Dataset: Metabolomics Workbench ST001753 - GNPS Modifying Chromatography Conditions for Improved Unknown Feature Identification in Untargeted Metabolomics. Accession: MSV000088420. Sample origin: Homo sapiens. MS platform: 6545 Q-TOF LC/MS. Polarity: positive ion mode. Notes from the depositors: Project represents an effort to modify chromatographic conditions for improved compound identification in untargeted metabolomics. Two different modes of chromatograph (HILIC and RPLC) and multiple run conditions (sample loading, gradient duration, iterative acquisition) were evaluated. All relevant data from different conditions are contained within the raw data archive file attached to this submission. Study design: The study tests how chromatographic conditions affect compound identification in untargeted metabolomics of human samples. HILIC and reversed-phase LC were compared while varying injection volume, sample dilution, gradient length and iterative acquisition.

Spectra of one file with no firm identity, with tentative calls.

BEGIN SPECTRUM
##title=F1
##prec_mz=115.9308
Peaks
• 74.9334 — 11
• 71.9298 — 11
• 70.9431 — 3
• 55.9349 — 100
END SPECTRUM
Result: Likely inorganic or metal-containing ion. Estimated probability 0.80.

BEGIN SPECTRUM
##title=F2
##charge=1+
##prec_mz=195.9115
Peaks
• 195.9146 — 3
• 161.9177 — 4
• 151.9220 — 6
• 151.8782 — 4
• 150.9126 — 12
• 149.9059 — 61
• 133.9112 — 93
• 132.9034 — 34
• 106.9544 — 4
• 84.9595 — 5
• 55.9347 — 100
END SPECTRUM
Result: Likely inorganic or metal-containing ion. Estimated probability 0.80.

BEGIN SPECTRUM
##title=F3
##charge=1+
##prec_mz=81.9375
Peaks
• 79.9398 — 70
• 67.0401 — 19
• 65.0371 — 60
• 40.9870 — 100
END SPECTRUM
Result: Likely inorganic or metal-containing ion. Estimated probability 0.65.

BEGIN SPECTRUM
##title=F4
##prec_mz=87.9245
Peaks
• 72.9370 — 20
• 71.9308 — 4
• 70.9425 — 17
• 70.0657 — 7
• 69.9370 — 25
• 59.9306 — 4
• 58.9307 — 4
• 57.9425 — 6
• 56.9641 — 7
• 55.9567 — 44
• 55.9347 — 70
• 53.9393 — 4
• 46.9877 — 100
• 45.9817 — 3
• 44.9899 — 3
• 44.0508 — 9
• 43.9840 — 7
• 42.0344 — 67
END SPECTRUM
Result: Likely inorganic or metal-containing ion. Estimated probability 0.80.

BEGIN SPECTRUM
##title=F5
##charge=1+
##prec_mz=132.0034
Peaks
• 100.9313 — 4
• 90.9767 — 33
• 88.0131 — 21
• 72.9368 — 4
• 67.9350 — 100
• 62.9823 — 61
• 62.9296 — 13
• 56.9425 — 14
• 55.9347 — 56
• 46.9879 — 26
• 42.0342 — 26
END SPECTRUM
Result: Likely inorganic or metal-containing ion. Estimated probability 0.80.

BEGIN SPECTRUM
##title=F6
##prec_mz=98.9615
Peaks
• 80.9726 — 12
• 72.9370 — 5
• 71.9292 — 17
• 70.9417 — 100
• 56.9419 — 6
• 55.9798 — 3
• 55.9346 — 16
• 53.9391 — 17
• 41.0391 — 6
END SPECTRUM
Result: Likely inorganic or metal-containing ion. Estimated probability 0.80.

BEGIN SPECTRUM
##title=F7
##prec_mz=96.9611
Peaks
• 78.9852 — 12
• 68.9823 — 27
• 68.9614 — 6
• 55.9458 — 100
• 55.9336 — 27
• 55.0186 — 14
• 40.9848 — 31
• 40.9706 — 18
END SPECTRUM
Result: Likely inorganic or metal-containing ion. Estimated probability 0.80.

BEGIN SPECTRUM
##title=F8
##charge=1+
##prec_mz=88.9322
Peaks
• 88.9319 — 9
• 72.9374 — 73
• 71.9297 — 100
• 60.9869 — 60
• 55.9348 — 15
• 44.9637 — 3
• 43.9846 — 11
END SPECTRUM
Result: Likely inorganic or metal-containing ion. Estimated probability 0.80.

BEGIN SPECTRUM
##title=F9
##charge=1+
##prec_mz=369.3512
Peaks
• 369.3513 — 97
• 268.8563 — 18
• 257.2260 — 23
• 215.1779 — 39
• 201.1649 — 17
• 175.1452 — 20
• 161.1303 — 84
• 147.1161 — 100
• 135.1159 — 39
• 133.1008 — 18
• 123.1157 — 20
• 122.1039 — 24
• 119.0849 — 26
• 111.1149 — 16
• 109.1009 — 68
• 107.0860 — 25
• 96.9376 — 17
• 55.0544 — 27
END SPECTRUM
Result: [M+H-H2O]+ of C27H46O; a weak lead is Cholesterol, CC(C)CCCC(C)C1CCC2C3CC=C4CC(O)CCC4(C)C3CCC12C or something close to it. Likely class: Steroids and steroid derivatives. Estimated probability 0.56.
Candidates, with the chance of each: Cholesterol, CC(C)CCCC(C)C1CCC2C3CC=C4CC(O)CCC4(C)C3CCC12C as [M+H-H2O]+: 0.10; CC(C)=CCCC(C)C1CCC2C3CC=C4CCCCC4(C)C3CCC12C as [M+H]+: 0.05; 9,10-seco-5,7,10(19)-cholestatriene, C=C1CCCCC1=CC=C1CCCC2(C)C1CCC2C(C)CCCC(C)C as [M+H]+: 0.04; CC(C)CCCC(C)C1CCC2C3C(O)CC4=CCCCC4(C)C3CCC12C as [M+H-H2O]+: 0.03; something else: 0.78
Peak assignments: m/z 369.3513 C27H45+ (precursor); m/z 257.2260 C19H29+ loss of C8H16; m/z 215.1779 C16H23+ loss of C11H22; m/z 147.1161 C11H15+; m/z 135.1159 C10H15+; m/z 133.1008 C10H13+; m/z 123.1157 C9H15+; m/z 119.0849 C9H11+; m/z 109.1009 C8H13+; m/z 107.0860 C8H11+; m/z 55.0544 C4H7+

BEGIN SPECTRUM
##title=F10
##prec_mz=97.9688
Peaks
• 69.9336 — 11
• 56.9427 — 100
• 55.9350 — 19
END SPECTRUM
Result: Likely inorganic or metal-containing ion. Estimated probability 0.80.

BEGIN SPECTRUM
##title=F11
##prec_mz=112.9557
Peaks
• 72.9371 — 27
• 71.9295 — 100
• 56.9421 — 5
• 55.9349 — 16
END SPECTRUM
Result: Likely inorganic or metal-containing ion. Estimated probability 0.80.

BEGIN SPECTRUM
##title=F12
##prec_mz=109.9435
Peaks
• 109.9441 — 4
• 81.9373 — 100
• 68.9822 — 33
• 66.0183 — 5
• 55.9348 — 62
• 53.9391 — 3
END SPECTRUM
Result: Likely inorganic or metal-containing ion. Estimated probability 0.80.

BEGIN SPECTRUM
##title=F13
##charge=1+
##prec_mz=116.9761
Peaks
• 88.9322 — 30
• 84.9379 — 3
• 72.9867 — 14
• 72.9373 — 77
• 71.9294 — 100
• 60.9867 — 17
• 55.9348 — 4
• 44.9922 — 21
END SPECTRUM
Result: Likely inorganic or metal-containing ion. Estimated probability 0.80.

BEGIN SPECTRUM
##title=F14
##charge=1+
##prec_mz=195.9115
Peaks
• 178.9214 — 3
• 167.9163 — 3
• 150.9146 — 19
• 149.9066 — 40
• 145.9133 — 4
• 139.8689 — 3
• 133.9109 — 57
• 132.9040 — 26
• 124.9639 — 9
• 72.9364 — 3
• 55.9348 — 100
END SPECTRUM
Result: Likely inorganic or metal-containing ion. Estimated probability 0.80.

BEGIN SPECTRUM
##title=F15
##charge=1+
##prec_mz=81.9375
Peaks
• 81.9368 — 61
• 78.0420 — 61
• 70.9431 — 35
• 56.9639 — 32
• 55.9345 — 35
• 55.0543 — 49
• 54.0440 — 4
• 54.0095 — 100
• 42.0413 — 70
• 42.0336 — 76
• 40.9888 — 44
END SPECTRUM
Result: No annotation.

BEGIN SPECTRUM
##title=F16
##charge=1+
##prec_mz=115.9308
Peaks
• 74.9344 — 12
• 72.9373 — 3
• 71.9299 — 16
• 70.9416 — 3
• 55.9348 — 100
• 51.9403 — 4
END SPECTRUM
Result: Likely inorganic or metal-containing ion. Estimated probability 0.80.

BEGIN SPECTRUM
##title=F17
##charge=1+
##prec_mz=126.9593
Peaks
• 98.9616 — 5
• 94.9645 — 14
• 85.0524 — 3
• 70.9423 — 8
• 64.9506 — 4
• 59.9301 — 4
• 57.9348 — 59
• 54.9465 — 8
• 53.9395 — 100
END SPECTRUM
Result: Likely inorganic or metal-containing ion. Estimated probability 0.80.

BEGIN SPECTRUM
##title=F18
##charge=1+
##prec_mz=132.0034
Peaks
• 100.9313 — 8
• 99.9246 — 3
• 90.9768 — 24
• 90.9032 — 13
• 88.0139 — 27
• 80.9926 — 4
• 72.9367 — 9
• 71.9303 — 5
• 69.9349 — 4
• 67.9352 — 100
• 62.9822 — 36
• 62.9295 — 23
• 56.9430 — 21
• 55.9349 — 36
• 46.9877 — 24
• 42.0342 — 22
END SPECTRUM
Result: Likely inorganic or metal-containing ion. Estimated probability 0.80.

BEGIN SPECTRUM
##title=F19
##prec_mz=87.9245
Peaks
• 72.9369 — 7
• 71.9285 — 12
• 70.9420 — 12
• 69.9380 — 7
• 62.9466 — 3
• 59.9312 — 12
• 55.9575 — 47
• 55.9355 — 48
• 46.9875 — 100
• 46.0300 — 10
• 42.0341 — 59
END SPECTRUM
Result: Likely inorganic or metal-containing ion. Estimated probability 0.80.

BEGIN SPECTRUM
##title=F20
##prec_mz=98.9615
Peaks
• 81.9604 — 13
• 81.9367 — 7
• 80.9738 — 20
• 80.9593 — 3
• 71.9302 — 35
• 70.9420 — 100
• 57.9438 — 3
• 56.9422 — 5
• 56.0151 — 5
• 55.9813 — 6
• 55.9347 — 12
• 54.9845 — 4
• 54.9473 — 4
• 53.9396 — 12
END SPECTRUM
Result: Likely inorganic or metal-containing ion. Estimated probability 0.80.

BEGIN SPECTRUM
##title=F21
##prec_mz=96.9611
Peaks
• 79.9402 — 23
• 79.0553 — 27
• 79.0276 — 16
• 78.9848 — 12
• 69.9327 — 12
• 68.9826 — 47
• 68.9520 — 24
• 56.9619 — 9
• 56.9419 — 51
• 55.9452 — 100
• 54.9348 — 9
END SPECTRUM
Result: Likely inorganic or metal-containing ion. Estimated probability 0.80.

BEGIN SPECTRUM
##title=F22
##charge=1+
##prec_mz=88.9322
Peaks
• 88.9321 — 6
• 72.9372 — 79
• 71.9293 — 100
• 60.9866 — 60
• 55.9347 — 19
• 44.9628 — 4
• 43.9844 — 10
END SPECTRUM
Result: Likely inorganic or metal-containing ion. Estimated probability 0.80.

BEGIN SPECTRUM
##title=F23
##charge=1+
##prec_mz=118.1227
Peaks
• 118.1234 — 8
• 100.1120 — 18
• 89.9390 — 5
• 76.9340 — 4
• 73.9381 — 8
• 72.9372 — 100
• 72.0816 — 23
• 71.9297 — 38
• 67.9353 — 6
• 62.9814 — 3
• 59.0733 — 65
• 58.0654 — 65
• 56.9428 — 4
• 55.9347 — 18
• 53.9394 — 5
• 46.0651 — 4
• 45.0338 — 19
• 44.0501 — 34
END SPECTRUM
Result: Composition C6H16NO+; not identified further. Likely class: Organonitrogen compounds. Estimated probability 1.00.
Peak assignments: m/z 118.1234 C6H16NO+ (precursor); m/z 100.1120 C6H14N+ loss of H2O; m/z 72.0816 C4H10N+ loss of C2H6O; m/z 58.0654 C3H8N+ loss of C3H8O; m/z 45.0338 C2H5O+ loss of C4H11N; m/z 44.0501 C2H6N+ loss of C4H10O

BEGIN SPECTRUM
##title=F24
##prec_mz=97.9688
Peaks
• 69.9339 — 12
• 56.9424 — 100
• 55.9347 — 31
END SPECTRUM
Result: Likely inorganic or metal-containing ion. Estimated probability 0.80.

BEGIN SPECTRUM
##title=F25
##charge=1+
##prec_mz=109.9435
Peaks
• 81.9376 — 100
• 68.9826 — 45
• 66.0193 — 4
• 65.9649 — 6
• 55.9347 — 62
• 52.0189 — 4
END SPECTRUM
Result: Likely inorganic or metal-containing ion. Estimated probability 0.80.
